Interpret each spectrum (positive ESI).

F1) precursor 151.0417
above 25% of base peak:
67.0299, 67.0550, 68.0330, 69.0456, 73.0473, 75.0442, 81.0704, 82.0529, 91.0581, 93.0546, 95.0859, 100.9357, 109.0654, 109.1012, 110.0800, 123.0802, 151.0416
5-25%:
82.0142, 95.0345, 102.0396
Low-mass fragments fit 93.0546 C3H9O3+, 75.0442 C3H7O2+. No confident formula. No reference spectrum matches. It comes off at 15.2 min.

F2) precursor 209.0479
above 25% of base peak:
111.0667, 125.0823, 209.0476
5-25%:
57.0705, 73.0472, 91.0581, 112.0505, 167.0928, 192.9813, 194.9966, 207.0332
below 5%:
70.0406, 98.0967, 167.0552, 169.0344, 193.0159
Low-mass fragments fit 111.0667 C4H7N4+. No confident formula. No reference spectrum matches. It comes off at 15.2 min.

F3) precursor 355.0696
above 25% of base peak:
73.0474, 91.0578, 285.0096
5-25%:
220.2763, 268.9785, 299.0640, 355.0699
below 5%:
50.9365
Reads as siloxane background ion. (p = 0.95). It comes off at 15.2 min.

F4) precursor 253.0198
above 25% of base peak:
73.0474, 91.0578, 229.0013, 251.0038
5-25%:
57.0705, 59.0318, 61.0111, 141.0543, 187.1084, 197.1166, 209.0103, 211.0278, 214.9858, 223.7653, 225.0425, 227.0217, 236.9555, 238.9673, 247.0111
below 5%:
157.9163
Reads as iron adduct ion (FeC7H17O4S+). (p = 0.92). It comes off at 15.2 min.

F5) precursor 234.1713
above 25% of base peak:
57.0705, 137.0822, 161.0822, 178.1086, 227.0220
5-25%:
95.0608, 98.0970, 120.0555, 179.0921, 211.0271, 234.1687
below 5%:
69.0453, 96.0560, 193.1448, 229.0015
Ion C12H20N5+, likely [M+H]+ of C12H19N5; structure open. (p = 0.75). It comes off at 15.2 min.
Assigned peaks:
  57.0705 C4H9+
  69.0453 C3H5N2+
  95.0608 C5H7N2+
  96.0560 C4H6N3+
  98.0970 C6H12N+
  120.0555 C6H6N3+
  137.0822 C6H9N4+
  161.0822 C8H9N4+
  178.1086 C8H12N5+
  193.1448 C10H17N4+

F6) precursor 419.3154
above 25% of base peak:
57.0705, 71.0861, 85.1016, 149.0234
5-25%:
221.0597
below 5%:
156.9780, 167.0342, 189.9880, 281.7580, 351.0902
Ion C26H43O4+, likely [M+H]+ of C26H42O4; structure open. (p = 0.97). It comes off at 15.2 min.
Assigned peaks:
  57.0705 C4H9+
  71.0861 C5H11+
  85.1016 C6H13+
  149.0234 C8H5O3+
Possible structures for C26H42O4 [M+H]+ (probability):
  Diisononyl phthalate, CC(C)CCCCCCOC(=O)c1ccccc1C(=O)OCCCCCCC(C)C, p=0.30
  Bis(3,5,5-trimethylhexyl) phthalate, CC(CCOC(=O)c1ccccc1C(=O)OCCC(C)CC(C)(C)C)CC(C)(C)C, p=0.05
  bis(2,4-dimethylheptyl) benzene-1,2-dicarboxylate, CCCC(C)CC(C)COC(=O)c1ccccc1C(=O)OCC(C)CC(C)CCC, p=0.03
  none of these, p=0.62

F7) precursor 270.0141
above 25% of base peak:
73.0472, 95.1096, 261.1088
Reads as siloxane background ion. A better scan would help confirm this. (p = 0.93). It comes off at 15.2 min.

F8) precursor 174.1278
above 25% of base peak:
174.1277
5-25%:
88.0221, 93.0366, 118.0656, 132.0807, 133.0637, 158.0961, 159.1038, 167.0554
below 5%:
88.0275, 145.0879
Composition C12H16N+; not identified further. A better scan would help confirm this. It comes off at 15.2 min.

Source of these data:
Acquired on: Q Exactive HF
Study design: Test data set of natural product standards analysed by DDA LC-MS/MS for a mass spectrometry seminar. Runs are replicate injections at one concentration with stepped collision energy.
Preparation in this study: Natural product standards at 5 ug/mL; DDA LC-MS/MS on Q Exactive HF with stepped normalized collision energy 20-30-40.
Run type: standard
Material: natural product standards
Dose: 5 ug/mL
Method: DDA, stepped NCE 20-30-40, Q Exactive HF
Project: CMFI Mass Spec Seminar Test Data
